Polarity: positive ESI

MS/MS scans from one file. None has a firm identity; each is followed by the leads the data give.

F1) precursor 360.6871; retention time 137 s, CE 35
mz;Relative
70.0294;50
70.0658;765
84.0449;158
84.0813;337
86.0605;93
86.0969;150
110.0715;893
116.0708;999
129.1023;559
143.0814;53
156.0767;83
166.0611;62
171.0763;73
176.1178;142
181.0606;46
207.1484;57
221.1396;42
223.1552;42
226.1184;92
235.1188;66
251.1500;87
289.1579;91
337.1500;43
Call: Small ions: 156.0767 C6H10N3O2+, 143.0814 C6H11N2O2+, 129.1023 C6H13N2O+, 116.0708 C5H10NO2+, 110.0715 C5H8N3+, 86.0969 C5H12N+, 86.0605 C4H8NO+, 84.0813 C5H10N+, 84.0449 C4H6NO+. Often a marker: 110.0715 (histidine immonium), 86.0969 (leucine or isoleucine immonium), 84.0813 (lysine or pipecolate immonium); isomers are possible.

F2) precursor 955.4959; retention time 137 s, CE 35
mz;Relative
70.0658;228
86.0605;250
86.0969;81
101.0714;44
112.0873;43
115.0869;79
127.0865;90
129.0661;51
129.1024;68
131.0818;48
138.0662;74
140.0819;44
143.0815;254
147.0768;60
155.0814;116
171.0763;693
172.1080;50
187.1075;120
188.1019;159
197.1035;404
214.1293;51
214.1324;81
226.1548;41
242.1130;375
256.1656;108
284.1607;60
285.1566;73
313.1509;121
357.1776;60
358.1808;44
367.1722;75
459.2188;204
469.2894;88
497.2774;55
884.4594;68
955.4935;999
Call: Small ions: 172.1080 C7H14N3O2+, 171.0763 C7H11N2O3+, 155.0814 C7H11N2O2+, 147.0768 C5H11N2O3+, 143.0815 C6H11N2O2+, 140.0819 C6H10N3O+, 138.0662 C6H8N3O+, 131.0818 C5H11N2O2+, 129.1024 C6H13N2O+, 129.0661 C5H9N2O2+, 127.0865 C6H11N2O+, 115.0869 C5H11N2O+, 112.0873 C5H10N3+, 101.0714 C4H9N2O+, 86.0969 C5H12N+, 86.0605 C4H8NO+.

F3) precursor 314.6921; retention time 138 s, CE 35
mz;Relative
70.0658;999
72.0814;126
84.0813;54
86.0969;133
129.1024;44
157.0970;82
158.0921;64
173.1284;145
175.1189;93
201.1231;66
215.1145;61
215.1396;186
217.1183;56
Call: Small ions: 86.0969 C5H12N+, 84.0813 C5H10N+.

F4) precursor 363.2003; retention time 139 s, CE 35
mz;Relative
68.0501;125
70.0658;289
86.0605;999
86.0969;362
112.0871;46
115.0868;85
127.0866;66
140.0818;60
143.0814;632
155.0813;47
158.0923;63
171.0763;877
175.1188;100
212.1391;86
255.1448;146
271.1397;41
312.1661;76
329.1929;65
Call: Small ions: 171.0763 C7H11N2O3+, 158.0923 C6H12N3O2+, 143.0814 C6H11N2O2+, 140.0818 C6H10N3O+, 127.0866 C6H11N2O+, 115.0868 C5H11N2O+, 86.0969 C5H12N+, 86.0605 C4H8NO+. Often a marker: 86.0969 (leucine or isoleucine immonium); isomers are possible.

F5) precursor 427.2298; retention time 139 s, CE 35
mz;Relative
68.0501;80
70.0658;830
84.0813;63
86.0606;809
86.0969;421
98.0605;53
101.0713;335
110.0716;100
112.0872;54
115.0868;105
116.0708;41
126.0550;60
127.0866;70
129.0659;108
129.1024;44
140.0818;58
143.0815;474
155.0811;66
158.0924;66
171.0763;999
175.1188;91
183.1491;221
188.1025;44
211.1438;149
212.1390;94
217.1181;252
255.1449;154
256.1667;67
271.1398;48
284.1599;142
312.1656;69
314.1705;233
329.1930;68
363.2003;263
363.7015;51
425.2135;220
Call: Best ion formula, uncertain: C18H31N6O6+. Estimated probability 0.53.
Peak formulas, by exact mass: 68.0501: C4H6N+; 70.0658: C4H8N+; 84.0813: C5H10N+; 86.0606: C4H8NO+; 86.0969: C5H12N+; 98.0605: C5H8NO+; 101.0713: C4H9N2O+; 110.0716: C5H8N3+; 112.0872: C5H10N3+; 115.0868: C5H11N2O+; 116.0708: C5H10NO2+; 126.0550: C6H8NO2+; 127.0866: C6H11N2O+; 129.0659: C5H9N2O2+; 129.1024: C6H13N2O+; 140.0818: C6H10N3O+; 143.0815: C6H11N2O2+; 155.0811: C7H11N2O2+; 158.0924: C6H12N3O2+; 171.0763: C7H11N2O3+; 175.1188: C6H15N4O2+; 183.1491: C10H19N2O+; 188.1025: C7H14N3O3+; 211.1438: C11H19N2O2+; 212.1390: C10H18N3O2+; 217.1181: C9H17N2O4+; 255.1449: C11H19N4O3+ (C7H12N2O3 lost); 256.1667: C12H22N3O3+ (C6H9N3O3 lost); 271.1398: C11H19N4O4+ (C7H12N2O2 lost); 284.1599: C13H22N3O4+ (C5H9N3O2 lost); 329.1930: C13H25N6O4+ (C5H6O2 lost)

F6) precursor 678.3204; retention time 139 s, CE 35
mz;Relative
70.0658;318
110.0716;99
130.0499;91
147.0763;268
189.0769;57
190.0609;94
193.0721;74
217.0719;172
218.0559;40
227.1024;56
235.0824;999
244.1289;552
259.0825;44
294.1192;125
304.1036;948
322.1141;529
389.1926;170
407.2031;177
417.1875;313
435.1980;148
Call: Best ion formula, uncertain: C29H44N9O10+. Class: Polypeptides. Estimated probability 0.85.
Peak formulas, by exact mass: 70.0658: C4H8N+; 110.0716: C5H8N3+; 130.0499: C5H8NO3+; 147.0763: C5H11N2O3+; 190.0609: C9H8N3O2+; 193.0721: C8H9N4O2+; 218.0559: C10H8N3O3+; 227.1024: C10H15N2O4+; 244.1289: C10H18N3O4+

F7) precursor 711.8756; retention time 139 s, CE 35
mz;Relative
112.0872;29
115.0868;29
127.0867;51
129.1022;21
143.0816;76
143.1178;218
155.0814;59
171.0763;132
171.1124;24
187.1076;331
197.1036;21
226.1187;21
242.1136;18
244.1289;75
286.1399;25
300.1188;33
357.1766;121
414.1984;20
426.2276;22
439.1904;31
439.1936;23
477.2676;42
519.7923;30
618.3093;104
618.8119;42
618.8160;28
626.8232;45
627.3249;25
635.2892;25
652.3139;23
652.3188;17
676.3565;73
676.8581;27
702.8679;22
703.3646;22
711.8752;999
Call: Small ions: 171.0763 C7H11N2O3+, 155.0814 C7H11N2O2+, 143.1178 C7H15N2O+, 143.0816 C6H11N2O2+, 129.1022 C6H13N2O+, 127.0867 C6H11N2O+, 115.0868 C5H11N2O+, 112.0872 C5H10N3+.

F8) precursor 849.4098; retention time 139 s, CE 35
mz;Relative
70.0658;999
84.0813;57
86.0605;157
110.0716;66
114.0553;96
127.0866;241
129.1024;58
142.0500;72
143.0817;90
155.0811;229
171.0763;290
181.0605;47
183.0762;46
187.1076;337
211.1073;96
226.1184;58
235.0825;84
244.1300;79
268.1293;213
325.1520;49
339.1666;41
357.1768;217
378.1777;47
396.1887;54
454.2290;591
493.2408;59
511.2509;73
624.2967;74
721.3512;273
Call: Small ions: 171.0763 C7H11N2O3+, 143.0817 C6H11N2O2+, 142.0500 C6H8NO3+, 129.1024 C6H13N2O+, 127.0866 C6H11N2O+, 114.0553 C5H8NO2+, 110.0716 C5H8N3+, 86.0605 C4H8NO+, 84.0813 C5H10N+.

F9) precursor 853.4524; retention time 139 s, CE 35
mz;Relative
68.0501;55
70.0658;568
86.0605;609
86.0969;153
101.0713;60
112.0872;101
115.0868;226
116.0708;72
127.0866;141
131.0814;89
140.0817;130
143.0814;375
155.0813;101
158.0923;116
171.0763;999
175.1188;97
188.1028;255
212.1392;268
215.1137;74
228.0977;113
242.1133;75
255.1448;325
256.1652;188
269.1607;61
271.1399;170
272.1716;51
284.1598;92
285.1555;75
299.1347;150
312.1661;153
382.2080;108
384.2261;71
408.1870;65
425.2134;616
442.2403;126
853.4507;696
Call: Best ion formula, uncertain: C36H61N12O12+. Estimated probability 0.63.
Peak formulas, by exact mass: 68.0501: C4H6N+; 70.0658: C4H8N+; 86.0605: C4H8NO+; 86.0969: C5H12N+; 101.0713: C4H9N2O+; 112.0872: C5H10N3+; 115.0868: C5H11N2O+; 116.0708: C5H10NO2+; 127.0866: C6H11N2O+; 131.0814: C5H11N2O2+; 140.0817: C6H10N3O+; 143.0814: C6H11N2O2+; 155.0813: C7H11N2O2+; 158.0923: C6H12N3O2+; 171.0763: C7H11N2O3+; 175.1188: C6H15N4O2+; 188.1028: C7H14N3O3+; 212.1392: C10H18N3O2+; 215.1137: C8H15N4O3+; 228.0977: C9H14N3O4+; 242.1133: C10H16N3O4+; 256.1652: C12H22N3O3+; 272.1716: C11H22N5O3+; 384.2261: C18H26N9O+; 408.1870: C17H30NO10+; 425.2134: C17H33N2O10+; 853.4507: precursor

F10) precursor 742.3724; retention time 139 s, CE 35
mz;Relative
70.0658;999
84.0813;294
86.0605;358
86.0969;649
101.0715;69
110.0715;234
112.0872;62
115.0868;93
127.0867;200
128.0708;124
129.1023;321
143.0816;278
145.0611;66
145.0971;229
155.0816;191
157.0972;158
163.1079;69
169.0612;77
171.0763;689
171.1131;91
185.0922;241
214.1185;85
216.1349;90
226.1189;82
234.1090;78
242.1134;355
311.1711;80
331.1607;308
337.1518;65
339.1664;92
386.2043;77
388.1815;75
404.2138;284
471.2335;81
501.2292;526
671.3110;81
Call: Small ions: 171.1131 C8H15N2O2+, 171.0763 C7H11N2O3+, 169.0612 C7H9N2O3+, 163.1079 C6H15N2O3+, 157.0972 C7H13N2O2+, 155.0816 C7H11N2O2+, 145.0971 C6H13N2O2+, 145.0611 C5H9N2O3+, 143.0816 C6H11N2O2+, 129.1023 C6H13N2O+, 128.0708 C6H10NO2+, 127.0867 C6H11N2O+, 115.0868 C5H11N2O+, 112.0872 C5H10N3+, 110.0715 C5H8N3+, 101.0715 C4H9N2O+, 86.0969 C5H12N+, 86.0605 C4H8NO+, 84.0813 C5H10N+. Often a marker: 110.0715 (histidine immonium), 86.0969 (leucine or isoleucine immonium), 84.0813 (lysine or pipecolate immonium); isomers are possible.

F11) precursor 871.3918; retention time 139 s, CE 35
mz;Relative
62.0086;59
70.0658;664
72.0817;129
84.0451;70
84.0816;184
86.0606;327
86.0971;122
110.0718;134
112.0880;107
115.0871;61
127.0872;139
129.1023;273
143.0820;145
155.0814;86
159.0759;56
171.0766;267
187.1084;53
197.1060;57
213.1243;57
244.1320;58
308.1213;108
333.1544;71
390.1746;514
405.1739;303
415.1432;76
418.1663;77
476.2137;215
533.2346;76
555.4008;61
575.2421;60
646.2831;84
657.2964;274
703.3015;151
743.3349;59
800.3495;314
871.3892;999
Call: Small ions: 171.0766 C7H11N2O3+, 155.0814 C7H11N2O2+, 143.0820 C6H11N2O2+, 129.1023 C6H13N2O+, 127.0872 C6H11N2O+, 115.0871 C5H11N2O+, 110.0718 C5H8N3+, 86.0606 C4H8NO+. Often a marker: 110.0718 (histidine immonium); isomers are possible.

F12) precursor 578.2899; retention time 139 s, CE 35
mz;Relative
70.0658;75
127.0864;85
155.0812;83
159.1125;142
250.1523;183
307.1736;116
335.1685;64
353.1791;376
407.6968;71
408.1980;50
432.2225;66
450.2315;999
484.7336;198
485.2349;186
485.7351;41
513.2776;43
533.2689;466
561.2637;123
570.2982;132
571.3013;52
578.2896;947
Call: C24H41N7NaO8+; most likely C24H41N7O8 as [M+Na]+. No structure assigned. Class: Polypeptides. Estimated probability 0.89.
Peak formulas, by exact mass: 70.0658: C4H8N+; 127.0864: C6H11N2O+; 155.0812: C7H11N2O2+; 159.1125: C7H15N2O2+; 408.1980: C15H27N7NaO5+ (C9H14O3 lost); 432.2225: C19H31N5NaO5+ (C5H10N2O3 lost); 450.2315: C16H32N7O8+ (C8H9Na lost); 533.2689: C23H38N6NaO7+ (CH3NO lost); 561.2637: C24H38N6NaO8+ (NH3 lost); 578.2896: precursor

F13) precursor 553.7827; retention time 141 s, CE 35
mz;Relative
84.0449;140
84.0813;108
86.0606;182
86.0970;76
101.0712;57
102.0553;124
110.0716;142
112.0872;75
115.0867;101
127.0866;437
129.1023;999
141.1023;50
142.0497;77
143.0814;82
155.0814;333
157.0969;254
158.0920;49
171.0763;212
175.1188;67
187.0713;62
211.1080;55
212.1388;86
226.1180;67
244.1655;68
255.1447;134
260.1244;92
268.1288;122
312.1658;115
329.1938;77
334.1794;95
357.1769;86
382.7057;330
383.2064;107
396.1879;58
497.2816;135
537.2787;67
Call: Small ions: 171.0763 C7H11N2O3+, 155.0814 C7H11N2O2+, 143.0814 C6H11N2O2+, 142.0497 C6H8NO3+, 129.1023 C6H13N2O+, 127.0866 C6H11N2O+, 115.0867 C5H11N2O+, 112.0872 C5H10N3+, 110.0716 C5H8N3+, 102.0553 C4H8NO2+, 101.0712 C4H9N2O+, 86.0606 C4H8NO+, 84.0813 C5H10N+, 84.0449 C4H6NO+.

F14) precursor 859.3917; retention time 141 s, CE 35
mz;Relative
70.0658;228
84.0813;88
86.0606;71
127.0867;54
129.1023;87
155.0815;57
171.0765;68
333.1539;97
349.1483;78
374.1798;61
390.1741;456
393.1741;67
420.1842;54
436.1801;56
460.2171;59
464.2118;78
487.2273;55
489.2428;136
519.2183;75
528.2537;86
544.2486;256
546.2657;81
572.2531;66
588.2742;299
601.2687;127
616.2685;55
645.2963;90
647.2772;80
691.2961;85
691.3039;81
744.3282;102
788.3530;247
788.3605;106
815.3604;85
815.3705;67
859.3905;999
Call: Small ions: 171.0765 C7H11N2O3+, 155.0815 C7H11N2O2+, 129.1023 C6H13N2O+, 127.0867 C6H11N2O+, 86.0606 C4H8NO+, 84.0813 C5H10N+. Often a marker: 84.0813 (lysine or pipecolate immonium); isomers are possible.

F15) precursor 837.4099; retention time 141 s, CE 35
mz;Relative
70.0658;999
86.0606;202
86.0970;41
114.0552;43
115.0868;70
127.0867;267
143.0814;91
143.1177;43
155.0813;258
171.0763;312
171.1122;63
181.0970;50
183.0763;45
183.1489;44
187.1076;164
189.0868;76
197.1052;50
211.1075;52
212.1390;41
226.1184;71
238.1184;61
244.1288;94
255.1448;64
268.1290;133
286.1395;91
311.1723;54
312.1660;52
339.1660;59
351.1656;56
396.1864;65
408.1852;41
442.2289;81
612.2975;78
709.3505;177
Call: Small ions: 171.0763 C7H11N2O3+, 155.0813 C7H11N2O2+, 143.0814 C6H11N2O2+, 127.0867 C6H11N2O+, 115.0868 C5H11N2O+, 86.0606 C4H8NO+.
